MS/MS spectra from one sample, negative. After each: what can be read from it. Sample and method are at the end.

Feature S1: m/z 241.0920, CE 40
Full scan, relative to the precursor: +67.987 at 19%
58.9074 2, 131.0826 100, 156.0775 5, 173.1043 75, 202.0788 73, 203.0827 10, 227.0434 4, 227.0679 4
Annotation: C7H14N4NaO4-; most likely C6H14N4O2 as [M-H+HCOONa]-. No structure assigned. This ion alone may not settle the call. RT = 141 s.
Assigned peaks: m/z 131.0826 C5H11N2O2- (loss of C2H3N2NaO2) | m/z 156.0775 C6H10N3O2- (loss of CH4NNaO2) | m/z 173.1043 C6H13N4O2- (loss of CHNaO2)

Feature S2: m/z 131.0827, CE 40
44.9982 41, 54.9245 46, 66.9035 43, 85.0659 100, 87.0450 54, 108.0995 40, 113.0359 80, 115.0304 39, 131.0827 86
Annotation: Best ion formula, uncertain: C5H11N2O2-. RT = 141 s

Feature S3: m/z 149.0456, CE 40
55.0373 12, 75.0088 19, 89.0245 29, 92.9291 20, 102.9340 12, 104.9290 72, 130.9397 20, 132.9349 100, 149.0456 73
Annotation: Best ion formula, uncertain: C5H9O5-. Much of the strong signal is not assigned to this ion. The spectrum may be mixed. RT = 141 s

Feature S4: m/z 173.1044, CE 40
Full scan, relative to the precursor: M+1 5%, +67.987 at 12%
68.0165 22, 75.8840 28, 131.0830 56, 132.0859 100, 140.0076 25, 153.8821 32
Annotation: Best ion formula, uncertain: C6H13N4O2-. Much of the strong signal is not assigned to this ion. RT = 141 s

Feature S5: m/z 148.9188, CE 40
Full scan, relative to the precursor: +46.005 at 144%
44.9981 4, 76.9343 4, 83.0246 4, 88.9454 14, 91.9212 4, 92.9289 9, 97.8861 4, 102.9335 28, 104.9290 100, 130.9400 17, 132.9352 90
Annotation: Likely inorganic or metal-containing ion. RT = 142 s

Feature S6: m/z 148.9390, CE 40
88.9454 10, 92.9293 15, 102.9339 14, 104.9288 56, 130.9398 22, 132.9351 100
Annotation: Likely inorganic or metal-containing ion. The spectrum may be mixed. RT = 143 s

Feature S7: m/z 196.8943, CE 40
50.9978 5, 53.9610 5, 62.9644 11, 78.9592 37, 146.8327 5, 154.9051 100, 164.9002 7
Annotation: Likely inorganic or metal-containing ion. The spectrum may be mixed. RT = 143 s

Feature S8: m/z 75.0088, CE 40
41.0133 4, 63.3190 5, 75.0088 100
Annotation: Best ion formula, uncertain: C2H3O3-. This scan alone may not settle the call. RT = 144 s

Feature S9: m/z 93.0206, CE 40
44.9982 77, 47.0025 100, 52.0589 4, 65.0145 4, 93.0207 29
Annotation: Best ion formula, uncertain: C3HN4-. Possibly formed in the source. Much of the strong signal is not assigned to this ion. RT = 146 s

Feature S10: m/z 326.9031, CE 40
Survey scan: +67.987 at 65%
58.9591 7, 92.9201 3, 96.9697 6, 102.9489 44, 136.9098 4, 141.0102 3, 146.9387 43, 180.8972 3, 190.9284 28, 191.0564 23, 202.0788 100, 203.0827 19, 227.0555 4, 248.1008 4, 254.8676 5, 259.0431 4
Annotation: Likely inorganic or metal-containing ion. RT = 147 s

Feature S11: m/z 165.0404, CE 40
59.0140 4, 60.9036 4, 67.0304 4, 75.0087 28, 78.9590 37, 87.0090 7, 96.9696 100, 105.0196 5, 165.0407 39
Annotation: Ion formula C5H9O6-; adduct and structure open. Much of the strong signal is not assigned to this ion. RT = 147 s

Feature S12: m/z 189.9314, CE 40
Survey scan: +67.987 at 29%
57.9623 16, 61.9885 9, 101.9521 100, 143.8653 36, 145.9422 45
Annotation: Likely inorganic or metal-containing ion. RT = 148 s

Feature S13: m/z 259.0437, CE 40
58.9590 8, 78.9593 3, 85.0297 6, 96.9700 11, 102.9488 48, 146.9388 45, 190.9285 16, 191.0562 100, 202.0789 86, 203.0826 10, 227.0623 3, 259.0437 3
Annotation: Best ion formula, uncertain: C8H12NaO8-. This ion alone may not settle the call. Much of the strong signal is not assigned to this ion. The spectrum may be mixed. RT = 148 s

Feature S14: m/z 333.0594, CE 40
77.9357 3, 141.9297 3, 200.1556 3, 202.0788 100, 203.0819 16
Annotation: Ion formula C9H18O11P-; adduct and structure open. This scan alone may not settle the call. Much of the strong signal is not assigned to this ion. RT = 149 s

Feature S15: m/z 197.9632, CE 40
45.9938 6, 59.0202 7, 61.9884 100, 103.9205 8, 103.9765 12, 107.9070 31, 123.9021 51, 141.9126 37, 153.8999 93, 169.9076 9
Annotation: Likely inorganic or metal-containing ion. The spectrum may be mixed. RT = 149 s

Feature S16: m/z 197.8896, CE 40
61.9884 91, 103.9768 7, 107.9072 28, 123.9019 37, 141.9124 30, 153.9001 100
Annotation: Likely inorganic or metal-containing ion. RT = 149 s

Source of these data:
Instrument: Thermo Orbitrap Exploris 240
Run type: pooled QC
This injection: tissue factor: Pooled Sample; material: Plant; chromatography: HILIC; Acquity BEH (50 mm length × 2.1 mm i.d. 1.7 µm particle size); treatment factor: No Treatment
Project: Untargeted analysis of Gastrolobium bilobum
